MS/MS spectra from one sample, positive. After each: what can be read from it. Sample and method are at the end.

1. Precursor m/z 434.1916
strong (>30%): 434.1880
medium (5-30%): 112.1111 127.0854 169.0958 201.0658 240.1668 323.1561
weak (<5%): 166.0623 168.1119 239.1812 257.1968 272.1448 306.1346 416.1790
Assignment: Losses from the precursor: H2O to 416.1790. Low-mass fragments fit 112.1111 C7H14N+. Formula candidates: C19H29N3NaO7+ (score 0.08, explains 92%). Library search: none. tR 29 s.

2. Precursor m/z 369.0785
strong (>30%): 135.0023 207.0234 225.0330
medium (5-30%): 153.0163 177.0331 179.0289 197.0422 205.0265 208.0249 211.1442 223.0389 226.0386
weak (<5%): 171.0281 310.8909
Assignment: Losses from the precursor: C6H10O5 to 207.0234. Formula candidates: C15H17N2O7S+ (score 0.12, explains 90%). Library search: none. tR 48 s.

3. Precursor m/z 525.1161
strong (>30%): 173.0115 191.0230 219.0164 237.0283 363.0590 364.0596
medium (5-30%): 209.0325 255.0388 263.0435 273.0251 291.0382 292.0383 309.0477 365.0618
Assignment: Losses from the precursor: C6H10O5 to 363.0590. Formula candidates: C22H25N2O11S+ (score 0.08, explains 100%). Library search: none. tR 49 s.

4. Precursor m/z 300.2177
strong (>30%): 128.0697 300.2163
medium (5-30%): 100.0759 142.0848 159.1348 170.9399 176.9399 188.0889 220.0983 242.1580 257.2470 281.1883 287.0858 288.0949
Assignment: Best ion formula, uncertain: C16H30NO4+. tR 354 s.

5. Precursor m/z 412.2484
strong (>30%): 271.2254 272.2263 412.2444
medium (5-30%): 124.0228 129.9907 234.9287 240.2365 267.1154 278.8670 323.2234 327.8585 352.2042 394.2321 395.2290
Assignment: Likely the lipid LPE 13:0 (C18H38NO7P, [M+H]+). tR 460 s.
Assigned peaks: m/z 271.2254 C16H31O3+; m/z 394.2321 C18H37NO6P+ loss of H2O; m/z 412.2444 precursor

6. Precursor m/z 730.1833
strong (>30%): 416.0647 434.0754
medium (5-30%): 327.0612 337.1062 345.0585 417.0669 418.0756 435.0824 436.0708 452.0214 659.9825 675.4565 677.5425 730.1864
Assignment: Formula candidates: C30H36NO20+ (score 0.24, explains 75%). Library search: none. tR 503 s.

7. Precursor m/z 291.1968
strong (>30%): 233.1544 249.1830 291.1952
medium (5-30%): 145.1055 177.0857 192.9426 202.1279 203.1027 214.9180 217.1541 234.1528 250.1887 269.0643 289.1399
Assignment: Best ion formula, uncertain: C18H27O3+. A better scan would help confirm this. tR 528 s.

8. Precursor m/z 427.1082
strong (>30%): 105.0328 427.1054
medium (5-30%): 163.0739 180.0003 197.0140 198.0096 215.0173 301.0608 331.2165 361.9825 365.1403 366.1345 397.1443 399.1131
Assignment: Losses from the precursor: CO to 399.1131. Formula candidates: C20H19N4O5S+ (score 0.09, explains 72%). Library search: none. tR 573 s.

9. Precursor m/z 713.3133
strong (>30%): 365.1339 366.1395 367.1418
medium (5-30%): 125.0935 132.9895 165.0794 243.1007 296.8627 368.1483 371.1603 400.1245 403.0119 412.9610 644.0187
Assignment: No formula scored well. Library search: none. tR 581 s.

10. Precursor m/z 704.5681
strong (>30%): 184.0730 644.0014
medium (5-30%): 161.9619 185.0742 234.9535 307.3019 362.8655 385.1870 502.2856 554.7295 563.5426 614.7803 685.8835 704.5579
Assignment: Best ion formula, uncertain: C39H79NO7P+. A better scan would help confirm this. Much of the strong signal is not assigned to this ion. tR 619 s.

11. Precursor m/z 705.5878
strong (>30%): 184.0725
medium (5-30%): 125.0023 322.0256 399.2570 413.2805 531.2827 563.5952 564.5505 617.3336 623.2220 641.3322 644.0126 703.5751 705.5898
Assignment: A weak lead: SM 34:0;O2, C39H81N2O6P, [M+H]+. A better scan would help confirm this. tR 625 s.
Assigned peaks: m/z 184.0725 C5H15NO4P+; m/z 399.2570 C17H40N2O6P+; m/z 413.2805 C18H42N2O6P+; m/z 705.5898 precursor

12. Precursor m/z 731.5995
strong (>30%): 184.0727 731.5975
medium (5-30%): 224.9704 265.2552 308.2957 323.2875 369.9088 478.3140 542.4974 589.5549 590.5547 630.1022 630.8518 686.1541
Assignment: Best ion formula, uncertain: C41H84N2O6P+. A better scan would help confirm this. tR 697 s.
Assigned peaks: m/z 184.0727 C5H15NO4P+; m/z 308.2957 C20H38NO+; m/z 731.5975 precursor

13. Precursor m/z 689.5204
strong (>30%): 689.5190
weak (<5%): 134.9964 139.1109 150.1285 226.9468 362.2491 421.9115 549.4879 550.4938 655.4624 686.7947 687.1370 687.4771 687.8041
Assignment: Low-mass fragments fit 150.1285 C10H16N+. No formula scored well. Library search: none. tR 801 s.

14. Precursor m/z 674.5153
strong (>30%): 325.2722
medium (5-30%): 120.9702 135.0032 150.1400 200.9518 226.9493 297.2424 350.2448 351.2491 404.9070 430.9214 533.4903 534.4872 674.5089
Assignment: A weak lead: PA O-34:3, C37H69O7P, [M+NH4]+. tR 870 s.
Assigned peaks: m/z 297.2424 C18H33O3+; m/z 325.2722 C20H37O3+; m/z 351.2491 C21H35O4+; m/z 533.4903 C35H65O3+; m/z 534.4872 C34H64NO3+; m/z 674.5089 precursor

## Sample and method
Species: Veillonella sp. 6127
Mass spectrometer: maXis
Material: biofilm extract
Project: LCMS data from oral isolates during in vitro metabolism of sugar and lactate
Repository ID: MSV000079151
